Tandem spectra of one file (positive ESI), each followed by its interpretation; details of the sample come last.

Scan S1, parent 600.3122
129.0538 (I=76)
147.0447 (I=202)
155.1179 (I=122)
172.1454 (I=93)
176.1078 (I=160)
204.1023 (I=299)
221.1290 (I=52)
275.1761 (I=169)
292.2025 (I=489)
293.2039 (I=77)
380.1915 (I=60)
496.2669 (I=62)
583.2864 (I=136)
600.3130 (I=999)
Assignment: Losses from the precursor: NH3 to 583.2864. Formula candidates: C28H46N3O11+ 0.56. If C28H46N3O11+: fragment formulas: 583.2864 C28H43N2O11+, 496.2669 C24H38N3O8+, 380.1915 C16H30NO9+, 292.2025 C16H26N3O2+, 275.1761 C16H23N2O2+, 221.1290 C12H17N2O2+, 204.1023 C12H14NO2+, 176.1078 C11H14NO+, 172.1454 C8H18N3O+, 155.1179 C8H15N2O+, 147.0447 C9H7O2+. Retention time: 0.4 min.

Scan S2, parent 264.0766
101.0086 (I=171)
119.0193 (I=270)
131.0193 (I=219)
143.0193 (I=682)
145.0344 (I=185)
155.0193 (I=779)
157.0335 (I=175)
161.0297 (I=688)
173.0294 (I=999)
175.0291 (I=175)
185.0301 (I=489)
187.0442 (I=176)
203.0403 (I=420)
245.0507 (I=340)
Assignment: Not annotated. Retention time: 0.2 min.

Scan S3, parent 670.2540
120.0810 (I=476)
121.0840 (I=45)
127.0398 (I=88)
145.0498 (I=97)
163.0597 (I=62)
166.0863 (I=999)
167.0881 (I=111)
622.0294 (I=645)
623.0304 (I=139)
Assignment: By mass alone: 145.0498 C6H9O4+, 120.0810 C8H10N+. Possible markers: 120.0810 (phenylalanine immonium). Retention time: 0.5 min.

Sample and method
Source given for the study: food metagenome
Instrument: maXis
Material: black chia seeds
Dataset: GFOP - subsets - Qemistree
